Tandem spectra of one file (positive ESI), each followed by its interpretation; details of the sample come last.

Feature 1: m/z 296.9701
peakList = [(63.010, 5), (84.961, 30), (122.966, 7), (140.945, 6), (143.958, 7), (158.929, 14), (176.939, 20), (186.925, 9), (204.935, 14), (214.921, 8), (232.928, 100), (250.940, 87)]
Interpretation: Likely inorganic or metal-containing ion. Retention time: 4.8 min.

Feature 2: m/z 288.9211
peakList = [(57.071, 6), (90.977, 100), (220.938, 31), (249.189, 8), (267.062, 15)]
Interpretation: Likely inorganic or metal-containing ion. A better scan would help confirm this. Retention time: 4.9 min.

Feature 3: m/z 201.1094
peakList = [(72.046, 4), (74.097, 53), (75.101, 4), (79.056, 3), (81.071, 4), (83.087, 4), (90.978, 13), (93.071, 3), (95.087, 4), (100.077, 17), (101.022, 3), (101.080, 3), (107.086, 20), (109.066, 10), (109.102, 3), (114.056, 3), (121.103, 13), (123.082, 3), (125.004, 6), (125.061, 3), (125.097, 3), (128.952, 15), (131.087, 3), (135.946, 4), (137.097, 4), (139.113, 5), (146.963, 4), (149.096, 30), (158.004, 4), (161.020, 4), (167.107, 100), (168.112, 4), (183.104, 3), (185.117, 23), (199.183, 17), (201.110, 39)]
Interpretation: Ion formula probably C8H18NaO4+. This ion alone may not settle the call. Much of the strong signal is not assigned to this ion. Retention time: 4.9 min.

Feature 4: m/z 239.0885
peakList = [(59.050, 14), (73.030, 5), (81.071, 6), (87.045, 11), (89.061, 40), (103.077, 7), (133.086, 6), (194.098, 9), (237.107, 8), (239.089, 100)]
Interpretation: [M+Na]+ of C10H16O5; best candidate, uncertain: Lactone G (AA-DEG), O=C1CCCCC(=O)OCCOCCO1. This ion alone may not settle the call. Retention time: 5.0 min.

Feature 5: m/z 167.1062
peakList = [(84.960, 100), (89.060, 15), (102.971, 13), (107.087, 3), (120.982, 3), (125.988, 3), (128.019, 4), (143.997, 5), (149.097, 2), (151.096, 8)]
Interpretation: Losses from the precursor: C6H6 to 89.060. Ion formula probably C10H15O2+. Possibly formed in the source. Much of the strong signal is not assigned to this ion. Retention time: 5.1 min.

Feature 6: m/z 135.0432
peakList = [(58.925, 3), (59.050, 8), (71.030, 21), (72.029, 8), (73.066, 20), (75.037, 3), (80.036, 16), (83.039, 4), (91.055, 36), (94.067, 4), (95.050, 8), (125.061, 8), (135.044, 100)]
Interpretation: Losses from the precursor: CO2 to 91.055. By mass alone: 91.055 C7H7+, 59.050 C3H7O+. Retention time: 5.1 min.

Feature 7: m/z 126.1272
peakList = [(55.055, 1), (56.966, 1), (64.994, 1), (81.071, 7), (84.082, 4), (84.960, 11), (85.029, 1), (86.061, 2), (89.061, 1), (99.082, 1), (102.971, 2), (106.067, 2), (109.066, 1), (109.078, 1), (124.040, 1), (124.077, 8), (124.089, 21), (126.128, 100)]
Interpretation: Ion formula probably C8H16N+. The call may need more than this one scan. Retention time: 5.1 min.

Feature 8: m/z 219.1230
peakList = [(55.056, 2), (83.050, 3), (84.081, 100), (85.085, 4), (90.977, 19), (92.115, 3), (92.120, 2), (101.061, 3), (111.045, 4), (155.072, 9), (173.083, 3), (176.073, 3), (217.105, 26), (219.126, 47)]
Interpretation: By mass alone: 84.081 C5H10N+. Candidate ion formulas, none certain: C11H15N4O+ (46% of fragment height). Retention time: 5.1 min.

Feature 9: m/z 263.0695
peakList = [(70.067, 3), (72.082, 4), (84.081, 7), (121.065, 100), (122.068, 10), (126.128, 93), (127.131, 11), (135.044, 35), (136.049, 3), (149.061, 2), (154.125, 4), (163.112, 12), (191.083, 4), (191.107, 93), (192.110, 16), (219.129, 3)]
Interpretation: By mass alone: 84.081 C5H10N+. Retention time: 5.1 min.

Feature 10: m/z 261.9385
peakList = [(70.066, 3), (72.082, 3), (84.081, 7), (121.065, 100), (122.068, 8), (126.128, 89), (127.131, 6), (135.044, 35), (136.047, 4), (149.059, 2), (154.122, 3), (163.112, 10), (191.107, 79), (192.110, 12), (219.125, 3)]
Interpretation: No annotation. Retention time: 5.1 min.

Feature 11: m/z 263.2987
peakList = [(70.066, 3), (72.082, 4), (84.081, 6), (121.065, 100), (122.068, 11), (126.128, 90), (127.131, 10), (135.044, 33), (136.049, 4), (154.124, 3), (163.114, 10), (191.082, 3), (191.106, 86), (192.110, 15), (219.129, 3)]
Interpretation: No annotation. Retention time: 5.1 min.

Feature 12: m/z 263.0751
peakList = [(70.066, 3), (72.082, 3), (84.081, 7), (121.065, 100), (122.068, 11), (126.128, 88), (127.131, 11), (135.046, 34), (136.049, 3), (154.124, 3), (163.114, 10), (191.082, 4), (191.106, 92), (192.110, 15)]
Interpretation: By mass alone: 84.081 C5H10N+. Retention time: 5.1 min.

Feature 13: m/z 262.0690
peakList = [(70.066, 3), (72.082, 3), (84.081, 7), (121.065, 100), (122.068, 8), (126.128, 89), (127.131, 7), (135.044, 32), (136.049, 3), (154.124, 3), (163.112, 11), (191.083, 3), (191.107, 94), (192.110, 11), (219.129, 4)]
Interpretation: By mass alone: 84.081 C5H10N+. Retention time: 5.1 min.

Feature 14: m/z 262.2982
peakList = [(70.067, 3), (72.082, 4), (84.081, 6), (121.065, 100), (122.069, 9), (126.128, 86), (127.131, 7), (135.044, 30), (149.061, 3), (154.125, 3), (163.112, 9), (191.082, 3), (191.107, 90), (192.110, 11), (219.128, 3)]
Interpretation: Not annotated. Retention time: 5.1 min.

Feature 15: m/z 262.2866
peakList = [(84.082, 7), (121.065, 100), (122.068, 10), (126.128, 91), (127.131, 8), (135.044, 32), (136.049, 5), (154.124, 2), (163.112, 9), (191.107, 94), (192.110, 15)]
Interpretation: No annotation. Retention time: 5.1 min.

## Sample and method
Study organism: Law enforcement seizures, Powder
Preparation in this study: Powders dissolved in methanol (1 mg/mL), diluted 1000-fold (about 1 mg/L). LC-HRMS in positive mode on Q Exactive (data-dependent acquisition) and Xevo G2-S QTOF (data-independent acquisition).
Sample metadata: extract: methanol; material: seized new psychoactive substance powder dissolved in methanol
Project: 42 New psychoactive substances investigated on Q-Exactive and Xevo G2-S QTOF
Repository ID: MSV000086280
